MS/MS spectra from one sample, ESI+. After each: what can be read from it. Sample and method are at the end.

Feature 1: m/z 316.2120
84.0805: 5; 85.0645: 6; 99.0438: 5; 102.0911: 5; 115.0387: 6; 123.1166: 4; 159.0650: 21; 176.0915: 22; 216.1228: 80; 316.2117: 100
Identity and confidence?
[M+H]+ of C16H29NO5; best candidate, uncertain: COC(=O)CCC(=O)OCCN1C(C)(C)CC(O)CC1(C)C. Observed at 2.5 min.
Peaks: 316.2117 = C16H30NO5+ precursor; 216.1228 = C10H18NO4+; 176.0915 = C7H14NO4+; 159.0650 = C7H11O4+; 123.1166 = C9H15+; 115.0387 = C5H7O3+; 102.0911 = C5H12NO+; 99.0438 = C5H7O2+; 85.0645 = C5H9O+; 84.0805 = C5H10N+
Structure candidates for C16H29NO5 [M+H]+, most likely first: 65% COC(=O)CCC(=O)OCCN1C(C)(C)CC(O)CC1(C)C; 6% C=C(CC(=O)OC)OOCCN1C(C)(C)CC(O)CC1(C)C; 3% COC(=O)CCC(=O)OCCN1C(C)(C)CCC(O)C1(C)C; 26% none of these

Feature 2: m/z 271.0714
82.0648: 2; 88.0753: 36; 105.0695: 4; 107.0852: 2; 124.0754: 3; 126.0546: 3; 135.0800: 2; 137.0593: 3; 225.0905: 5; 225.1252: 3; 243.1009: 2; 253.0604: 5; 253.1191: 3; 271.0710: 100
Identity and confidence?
Best ion formula, uncertain: C14H11N2O4+. This ion alone may not settle the call. Observed at 2.5 min.

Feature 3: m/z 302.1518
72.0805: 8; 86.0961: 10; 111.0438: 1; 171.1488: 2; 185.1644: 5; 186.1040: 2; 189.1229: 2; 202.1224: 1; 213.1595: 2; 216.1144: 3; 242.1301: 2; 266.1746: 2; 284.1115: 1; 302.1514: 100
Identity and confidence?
Neutral losses: HCl to 266.1746, C2H4O2 to 242.1301. Low-mass fragments fit 171.1488 C9H19N2O+, 111.0438 C6H7O2+, 86.0961 C5H12N+, 72.0805 C4H10N+. Commonly read as 86.0961 (leucine or isoleucine immonium), though other structures fit. No formula scored well. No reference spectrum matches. Observed at 2.5 min.

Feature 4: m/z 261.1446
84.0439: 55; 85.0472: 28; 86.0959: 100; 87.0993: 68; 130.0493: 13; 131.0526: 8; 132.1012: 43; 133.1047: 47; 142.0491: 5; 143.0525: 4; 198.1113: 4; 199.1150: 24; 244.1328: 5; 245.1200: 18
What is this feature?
Likely gamma-Glutamylleucine, CC(C)CC(NC(=O)CCC(N)C(=O)O)C(=O)O or a close isomer (C11H20N2O5, [M+H]+). Likely class: Carboxylic acids and derivatives. Observed at 2.6 min.
Peaks: 198.1113 = C10H16NO3+ loss of CH5NO2; 142.0491 = C6H8NO3+; 132.1012 = C6H14NO2+; 130.0493 = C5H8NO3+; 86.0959 = C5H12N+; 84.0439 = C4H6NO+
Structure candidates for C11H20N2O5 [M+H]+, most likely first: 31% gamma-Glutamylleucine, CC(C)CC(NC(=O)CCC(N)C(=O)O)C(=O)O; 4% Glu-Leu, CC(C)CC(NC(=O)C(N)CCC(=O)O)C(=O)O; 4% gamma-Glu-Ile, CCC(C)C(NC(=O)CCC(N)C(=O)O)C(=O)O; 61% none of these

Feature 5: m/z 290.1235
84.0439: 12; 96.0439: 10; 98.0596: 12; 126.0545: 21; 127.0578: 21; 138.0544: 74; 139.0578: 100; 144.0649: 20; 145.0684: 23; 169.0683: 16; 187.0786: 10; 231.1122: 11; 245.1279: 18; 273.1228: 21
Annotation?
Best ion formula, uncertain: C12H20NO7+. Observed at 2.6 min.

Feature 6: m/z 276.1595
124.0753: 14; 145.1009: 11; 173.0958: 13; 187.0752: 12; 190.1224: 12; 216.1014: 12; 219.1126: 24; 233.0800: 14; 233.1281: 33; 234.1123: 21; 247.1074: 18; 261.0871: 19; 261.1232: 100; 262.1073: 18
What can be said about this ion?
The ion is C16H22NO3+. A better scan would help confirm this. Some main peaks are unassigned, so the spectrum may be mixed. Observed at 2.6 min.

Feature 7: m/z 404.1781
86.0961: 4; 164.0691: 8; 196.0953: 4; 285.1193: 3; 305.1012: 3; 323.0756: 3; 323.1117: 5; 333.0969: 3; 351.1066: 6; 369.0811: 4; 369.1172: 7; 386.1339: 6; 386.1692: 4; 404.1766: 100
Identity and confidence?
Low-mass fragments fit 86.0961 C5H12N+. Commonly read as 86.0961 (leucine or isoleucine immonium), though other structures fit. No formula scored well. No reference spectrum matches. Observed at 2.6 min.

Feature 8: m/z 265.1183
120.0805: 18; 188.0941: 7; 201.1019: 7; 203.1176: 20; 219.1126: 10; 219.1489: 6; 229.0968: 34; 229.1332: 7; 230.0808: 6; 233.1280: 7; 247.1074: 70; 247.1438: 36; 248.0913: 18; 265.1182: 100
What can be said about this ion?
Best ion formula, uncertain: C13H17N2O4+. Observed at 2.6 min.
Peaks: 265.1182 = C13H17N2O4+ precursor; 248.0913 = C13H14NO4+ loss of NH3; 247.1074 = C13H15N2O3+ loss of H2O; 230.0808 = C13H12NO3+ loss of H2O + NH3; 229.0968 = C13H13N2O2+ loss of 2 H2O; 219.1126 = C12H15N2O2+ loss of CH2O2; 203.1176 = C12H15N2O+ loss of CH2O3; 201.1019 = C12H13N2O+ loss of CH2O2 + H2O; 188.0941 = C11H12N2O+•; 120.0805 = C8H10N+

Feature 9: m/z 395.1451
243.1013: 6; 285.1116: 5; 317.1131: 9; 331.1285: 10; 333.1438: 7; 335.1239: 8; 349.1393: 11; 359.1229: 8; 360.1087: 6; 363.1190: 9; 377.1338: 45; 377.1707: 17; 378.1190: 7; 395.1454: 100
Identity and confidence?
Best ion formula, uncertain: C18H23N2O8+. Observed at 2.6 min.
Peaks: 395.1454 = C18H23N2O8+ precursor; 377.1338 = C18H21N2O7+ loss of H2O; 359.1229 = C18H19N2O6+ loss of 2 H2O; 349.1393 = C17H21N2O6+ loss of CH2O2; 335.1239 = C16H19N2O6+ loss of C2H4O2; 333.1438 = C17H21N2O5+ loss of CH2O3; 331.1285 = C17H19N2O5+ loss of CH2O2 + H2O; 317.1131 = C16H17N2O5+ loss of C2H6O3; 285.1116 = C17H17O4+; 243.1013 = C15H15O3+

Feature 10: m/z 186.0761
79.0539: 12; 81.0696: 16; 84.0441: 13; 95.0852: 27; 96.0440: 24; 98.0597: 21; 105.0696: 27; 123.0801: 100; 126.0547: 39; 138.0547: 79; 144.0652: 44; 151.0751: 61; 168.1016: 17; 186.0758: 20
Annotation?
Likely formula C8H15NO6 ([M+H-2H2O]+, ion C8H12NO4+). Observed at 2.6 min.
Peaks: 186.0758 = C8H12NO4+ precursor; 144.0652 = C6H10NO3+ loss of C2H2O; 138.0547 = C7H8NO2+ loss of CH4O2; 126.0547 = C6H8NO2+ loss of C2H4O2; 98.0597 = C5H8NO+ loss of C3H4O3; 96.0440 = C5H6NO+ loss of C3H6O3; 95.0852 = C7H11+ loss of CHNO4; 84.0441 = C4H6NO+; 81.0696 = C6H9+; 79.0539 = C6H7+

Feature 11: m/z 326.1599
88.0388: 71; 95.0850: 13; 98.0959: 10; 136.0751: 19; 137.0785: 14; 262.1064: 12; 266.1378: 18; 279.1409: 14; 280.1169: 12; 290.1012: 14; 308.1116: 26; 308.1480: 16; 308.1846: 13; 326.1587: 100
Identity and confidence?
Likely formula C16H23NO6 ([M+H]+, ion C16H24NO6+). Observed at 2.6 min.
Peaks: 326.1587 = C16H24NO6+ precursor; 308.1480 = C16H22NO5+ loss of H2O; 280.1169 = C14H18NO5+ loss of C2H6O; 266.1378 = C14H20NO4+ loss of C2H4O2; 262.1064 = C14H16NO4+ loss of C2H8O2; 136.0751 = C8H10NO+; 98.0959 = C6H12N+; 95.0850 = C7H11+; 88.0388 = C3H6NO2+

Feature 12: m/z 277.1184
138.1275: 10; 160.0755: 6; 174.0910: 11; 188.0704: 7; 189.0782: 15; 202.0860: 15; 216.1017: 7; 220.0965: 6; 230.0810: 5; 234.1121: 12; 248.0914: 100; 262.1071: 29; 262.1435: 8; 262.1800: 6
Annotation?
Likely formula C14H16N2O4 ([M+H]+, ion C14H17N2O4+). Observed at 2.6 min.
Peaks: 248.0914 = C13H14NO4+ loss of CH3N; 234.1121 = C13H16NO3+ loss of HNCO; 230.0810 = C13H12NO3+ loss of CH5NO; 220.0965 = C12H14NO3+ loss of C2H3NO; 216.1017 = C13H14NO2+ loss of CH3NO2; 202.0860 = C12H12NO2+ loss of C2H5NO2; 189.0782 = C11H11NO2+•; 188.0704 = C11H10NO2+ loss of C3H7NO2; 174.0910 = C11H12NO+; 160.0755 = C10H10NO+

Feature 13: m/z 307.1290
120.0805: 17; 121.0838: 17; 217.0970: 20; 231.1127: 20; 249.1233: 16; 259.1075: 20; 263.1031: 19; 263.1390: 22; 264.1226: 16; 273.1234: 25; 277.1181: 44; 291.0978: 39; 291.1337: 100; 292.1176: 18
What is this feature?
The ion is C15H19N2O5+. A better scan would help confirm this. Observed at 2.6 min.
Peaks: 291.0978 = C14H15N2O5+ loss of CH4; 277.1181 = C14H17N2O4+ loss of CH2O; 264.1226 = C14H18NO4+ loss of HNCO; 263.1390 = C14H19N2O3+ loss of CO2; 259.1075 = C14H15N2O3+ loss of CH4O2; 249.1233 = C13H17N2O3+ loss of C2H2O2; 231.1127 = C13H15N2O2+ loss of C2H4O3; 217.0970 = C12H13N2O2+ loss of C3H6O3; 120.0805 = C8H10N+

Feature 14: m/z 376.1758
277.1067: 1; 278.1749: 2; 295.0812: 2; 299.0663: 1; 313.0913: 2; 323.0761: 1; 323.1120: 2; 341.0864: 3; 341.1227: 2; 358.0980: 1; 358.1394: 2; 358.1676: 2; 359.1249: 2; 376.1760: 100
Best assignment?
No formula scored well. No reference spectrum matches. Observed at 2.7 min.

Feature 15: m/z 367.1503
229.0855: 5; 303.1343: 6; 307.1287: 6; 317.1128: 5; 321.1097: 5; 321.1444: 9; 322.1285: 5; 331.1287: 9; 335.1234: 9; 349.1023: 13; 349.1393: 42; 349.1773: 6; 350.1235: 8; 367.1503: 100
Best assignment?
Best ion formula, uncertain: C17H23N2O7+. Observed at 2.7 min.
Peaks: 367.1503 = C17H23N2O7+ precursor; 350.1235 = C17H20NO7+ loss of NH3; 349.1393 = C17H21N2O6+ loss of H2O; 335.1234 = C16H19N2O6+ loss of CH4O; 331.1287 = C17H19N2O5+ loss of 2 H2O; 322.1285 = C16H20NO6+ loss of CH3NO; 321.1444 = C16H21N2O5+ loss of CH2O2; 317.1128 = C16H17N2O5+ loss of CH6O2; 307.1287 = C15H19N2O5+ loss of C2H4O2; 229.0855 = C14H13O3+

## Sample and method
Acquired on: Orbitrap Fusion Lumos
Method: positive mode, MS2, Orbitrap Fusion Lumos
Material: algal extract mixed with marine dissolved organic matter
Data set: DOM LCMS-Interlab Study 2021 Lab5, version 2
